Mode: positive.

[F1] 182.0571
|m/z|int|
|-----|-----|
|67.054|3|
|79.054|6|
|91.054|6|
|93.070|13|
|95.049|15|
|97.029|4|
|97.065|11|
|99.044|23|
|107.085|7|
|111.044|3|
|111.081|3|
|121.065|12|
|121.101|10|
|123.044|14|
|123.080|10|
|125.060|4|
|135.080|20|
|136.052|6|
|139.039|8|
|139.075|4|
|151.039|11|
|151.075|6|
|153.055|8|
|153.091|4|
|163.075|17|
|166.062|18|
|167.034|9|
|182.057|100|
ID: Losses from the precursor: CH2O2 to 136.052. By mass alone: 153.055 C8H9O3+, 139.039 C7H7O3+, 125.060 C7H9O2+, 123.044 C7H7O2+, 121.065 C8H9O+, 111.081 C7H11O+, 111.044 C6H7O2+, 99.044 C5H7O2+, 97.029 C5H5O2+, 91.054 C7H7+, 79.054 C6H7+, 67.054 C5H7+. No confident formula. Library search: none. Retention time: 2.2 min.

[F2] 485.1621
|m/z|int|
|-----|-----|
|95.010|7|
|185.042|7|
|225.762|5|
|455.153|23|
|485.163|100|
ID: Ion formula probably C20H30NaO12+. Estimated probability 0.63. Retention time: 2.2 min.
Peak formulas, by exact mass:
- 485.163: C20H30NaO12+ precursor
- 455.153: C19H28NaO11+ (CH2O lost)
- 185.042: C6H10NaO5+
- 95.010: C3H4NaO2+

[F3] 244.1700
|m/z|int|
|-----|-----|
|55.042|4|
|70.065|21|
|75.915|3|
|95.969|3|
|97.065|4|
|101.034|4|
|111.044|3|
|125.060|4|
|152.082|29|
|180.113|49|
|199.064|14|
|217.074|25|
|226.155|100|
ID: By mass alone: 70.065 C4H8N+. No confident formula. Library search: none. Retention time: 1.0 min.

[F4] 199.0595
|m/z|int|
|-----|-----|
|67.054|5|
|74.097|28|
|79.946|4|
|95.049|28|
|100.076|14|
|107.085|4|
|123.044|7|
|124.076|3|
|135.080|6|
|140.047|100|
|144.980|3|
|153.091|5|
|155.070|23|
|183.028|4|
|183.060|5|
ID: Tentatively Syringic acid, COc1cc(C(=O)O)cc(OC)c1O (C9H10O5, [M+H]+). Likely class: Benzene and substituted derivatives. Estimated probability 0.57. Retention time: 2.3 min.
Peak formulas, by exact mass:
- 155.070: C8H11O3+ (CO2 lost)
- 140.047: C7H8O3+•
- 123.044: C7H7O2+ (C2H4O3 lost)
- 95.049: C6H7O+
- 67.054: C5H7+
Chance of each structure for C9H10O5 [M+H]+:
- Syringic acid, COc1cc(C(=O)O)cc(OC)c1O 0.57
- 3-Hydroxy-4,5-dimethoxybenzoic acid, COc1cc(C(=O)O)cc(O)c1OC 0.05
- not listed 0.38

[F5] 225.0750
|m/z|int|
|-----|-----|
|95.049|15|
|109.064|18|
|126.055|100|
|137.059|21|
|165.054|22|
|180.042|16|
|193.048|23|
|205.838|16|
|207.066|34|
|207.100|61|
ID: Ion formula probably C11H13O5+. Another ion of the same compound would help confirm this. Retention time: 1.3 min.

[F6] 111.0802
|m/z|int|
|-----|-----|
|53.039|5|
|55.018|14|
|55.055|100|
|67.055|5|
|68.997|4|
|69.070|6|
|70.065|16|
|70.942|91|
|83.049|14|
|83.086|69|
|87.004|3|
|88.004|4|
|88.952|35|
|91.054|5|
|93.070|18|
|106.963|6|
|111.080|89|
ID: Losses from the precursor: H2O to 93.070, CO to 83.086, C2H4 to 83.049, C4H8 to 55.018. By mass alone: 93.070 C7H9+, 83.086 C6H11+, 83.049 C5H7O+, 70.065 C4H8N+, 69.070 C5H9+, 55.055 C4H7+, 55.018 C3H3O+, 53.039 C4H5+. No confident formula. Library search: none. Retention time: 1.8 min.

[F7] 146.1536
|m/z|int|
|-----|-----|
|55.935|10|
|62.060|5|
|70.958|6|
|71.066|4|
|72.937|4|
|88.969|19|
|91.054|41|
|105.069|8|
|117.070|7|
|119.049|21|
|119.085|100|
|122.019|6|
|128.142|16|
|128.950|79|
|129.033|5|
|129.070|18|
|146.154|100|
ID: Ion C8H20NO+, likely [M+H]+ of C8H19NO; structure open. Much of the strong signal is not assigned to this ion. Retention time: 1.4 min.

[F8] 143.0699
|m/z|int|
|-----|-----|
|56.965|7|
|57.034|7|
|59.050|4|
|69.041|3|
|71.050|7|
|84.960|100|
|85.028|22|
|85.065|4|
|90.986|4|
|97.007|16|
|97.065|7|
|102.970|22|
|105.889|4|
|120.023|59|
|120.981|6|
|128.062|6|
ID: The ion is C7H11O3+. Much of the strong signal is not assigned to this ion. Retention time: 2.0 min.

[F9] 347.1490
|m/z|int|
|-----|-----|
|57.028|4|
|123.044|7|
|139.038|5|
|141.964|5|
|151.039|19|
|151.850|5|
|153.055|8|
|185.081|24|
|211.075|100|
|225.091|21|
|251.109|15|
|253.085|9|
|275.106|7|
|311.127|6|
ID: Ion C19H23O6+, likely [M+H]+ of C19H22O6; structure open. Estimated probability 0.76. Retention time: 2.3 min.
Peak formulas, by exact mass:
- 311.127: C19H19O4+ (2 H2O lost)
- 275.106: C19H15O2+ (H8O4 lost)
- 253.085: C16H13O3+ (C3H10O3 lost)
- 225.091: C15H13O2+
- 211.075: C14H11O2+
- 185.081: C9H13O4+
- 153.055: C8H9O3+
- 151.039: C8H7O3+
- 139.038: C7H7O3+
- 123.044: C7H7O2+
Chance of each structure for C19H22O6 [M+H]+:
- Oc1ccc2cc1-c1cc(ccc1O)CC(O)C(O)CC(O)C(O)C2 0.48
- Oc1ccc2cc1-c1cc(ccc1O)CC(O)C(O)C(O)CC(O)C2 0.08
- not listed 0.44

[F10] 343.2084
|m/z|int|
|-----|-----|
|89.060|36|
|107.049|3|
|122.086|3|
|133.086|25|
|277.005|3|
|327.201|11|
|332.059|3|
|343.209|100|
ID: By mass alone: 133.086 C6H13O3+, 107.049 C7H7O+, 89.060 C4H9O2+. No confident formula. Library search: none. Retention time: 2.2 min.

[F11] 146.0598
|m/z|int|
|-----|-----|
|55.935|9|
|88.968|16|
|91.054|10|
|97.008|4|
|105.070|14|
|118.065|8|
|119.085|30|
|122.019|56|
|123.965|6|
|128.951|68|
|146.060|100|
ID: The ion is C9H8NO+. A better scan would help confirm this. Much of the strong signal is not assigned to this ion. Retention time: 1.1 min.

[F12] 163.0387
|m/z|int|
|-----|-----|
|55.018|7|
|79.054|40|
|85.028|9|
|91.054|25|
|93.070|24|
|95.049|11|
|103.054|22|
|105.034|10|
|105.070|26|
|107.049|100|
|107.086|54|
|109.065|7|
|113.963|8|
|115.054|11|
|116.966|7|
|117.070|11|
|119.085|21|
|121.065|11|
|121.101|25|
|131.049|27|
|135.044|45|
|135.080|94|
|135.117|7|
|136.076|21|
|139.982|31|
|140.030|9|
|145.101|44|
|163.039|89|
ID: The ion is C9H7O3+. Retention time: 2.2 min.

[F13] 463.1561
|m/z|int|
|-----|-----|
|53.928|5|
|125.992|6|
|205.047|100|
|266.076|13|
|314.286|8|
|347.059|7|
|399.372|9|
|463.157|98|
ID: Ion formula probably C21H28NaO10+. Estimated probability 0.74. Retention time: 2.3 min.
Peak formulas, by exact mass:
- 463.157: C21H28NaO10+ precursor
- 266.076: C11H15NaO6+•
- 205.047: C9H10NaO4+

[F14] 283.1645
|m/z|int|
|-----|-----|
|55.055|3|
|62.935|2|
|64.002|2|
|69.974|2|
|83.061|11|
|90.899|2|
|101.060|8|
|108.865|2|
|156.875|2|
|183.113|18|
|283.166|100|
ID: Ion formula probably C14H23N2O4+. Estimated probability 0.62. Retention time: 0.9 min.
Peak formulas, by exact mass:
- 283.166: C14H23N2O4+ precursor
- 183.113: C9H15N2O2+
- 101.060: C5H9O2+
- 83.061: C4H7N2+
- 55.055: C4H7+
Chance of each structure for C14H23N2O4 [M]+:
- Cc1n(CCCCC(=O)O)cc[n+]1CCCCC(=O)O (in silico) 0.16
- not listed 0.84

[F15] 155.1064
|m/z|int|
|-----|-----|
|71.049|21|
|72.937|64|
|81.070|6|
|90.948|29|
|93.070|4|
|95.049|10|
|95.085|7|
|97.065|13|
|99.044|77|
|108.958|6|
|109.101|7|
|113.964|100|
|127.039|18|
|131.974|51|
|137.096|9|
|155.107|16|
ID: Ion C9H15O2+, likely [M+H]+ of C9H14O2; structure open. Much of the strong signal is not assigned to this ion. Retention time: 1.5 min.

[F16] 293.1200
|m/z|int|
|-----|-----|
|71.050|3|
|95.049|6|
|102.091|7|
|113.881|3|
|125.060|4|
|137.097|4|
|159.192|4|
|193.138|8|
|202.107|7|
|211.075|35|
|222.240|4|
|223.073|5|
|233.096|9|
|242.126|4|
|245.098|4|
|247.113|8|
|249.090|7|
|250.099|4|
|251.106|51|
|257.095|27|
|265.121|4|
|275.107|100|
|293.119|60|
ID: By mass alone: 102.091 C5H12NO+, 95.049 C6H7O+. No confident formula. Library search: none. Retention time: 2.3 min.

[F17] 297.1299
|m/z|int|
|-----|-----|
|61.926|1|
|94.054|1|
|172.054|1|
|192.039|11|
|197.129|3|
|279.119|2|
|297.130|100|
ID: Losses from the precursor: H2O to 279.119. No confident formula. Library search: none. Retention time: 2.1 min.

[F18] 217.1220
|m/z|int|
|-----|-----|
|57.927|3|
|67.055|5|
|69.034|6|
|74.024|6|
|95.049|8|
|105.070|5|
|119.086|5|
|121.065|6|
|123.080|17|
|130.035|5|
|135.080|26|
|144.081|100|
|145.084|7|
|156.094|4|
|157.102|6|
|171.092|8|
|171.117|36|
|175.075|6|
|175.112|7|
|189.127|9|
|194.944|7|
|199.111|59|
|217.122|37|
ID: The ion is C14H17O2+. Estimated probability 0.98. Retention time: 1.7 min.
Peak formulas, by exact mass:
- 217.122: C14H17O2+ precursor
- 199.111: C14H15O+ (H2O lost)
- 189.127: C13H17O+ (CO lost)
- 175.112: C12H15O+ (C2H2O lost)
- 175.075: C11H11O2+ (C3H6 lost)
- 171.117: C13H15+ (CH2O2 lost)
- 157.102: C12H13+ (C2H4O2 lost)
- 135.080: C9H11O+ (C5H6O lost)
- 123.080: C8H11O+ (C6H6O lost)
- 121.065: C8H9O+ (C6H8O lost)
- 119.086: C9H11+ (C5H6O2 lost)
- 105.070: C8H9+
- 95.049: C6H7O+
- 69.034: C4H5O+
- 67.055: C5H7+

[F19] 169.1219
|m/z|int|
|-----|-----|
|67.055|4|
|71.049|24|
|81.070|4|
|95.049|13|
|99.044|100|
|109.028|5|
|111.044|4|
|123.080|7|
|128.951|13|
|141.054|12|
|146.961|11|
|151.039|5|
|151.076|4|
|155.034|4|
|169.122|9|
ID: Ion C10H17O2+, likely [M+H]+ of C10H16O2; structure open. Estimated probability 0.85. Retention time: 2.3 min.
Peak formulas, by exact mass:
- 169.122: C10H17O2+ precursor
- 123.080: C8H11O+ (C2H6O lost)
- 99.044: C5H7O2+ (C5H10 lost)
- 95.049: C6H7O+ (C4H10O lost)
- 71.049: C4H7O+ (C6H10O lost)

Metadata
Sample origin: Homo sapiens
Instrument: Q Exactive
Extract: ethanol-water (9:1)
Time: visit 2
Material: stool
Method: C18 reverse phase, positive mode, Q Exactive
Treatment: sleep restriction/sleep loss
Project: ONR Primary - Stool
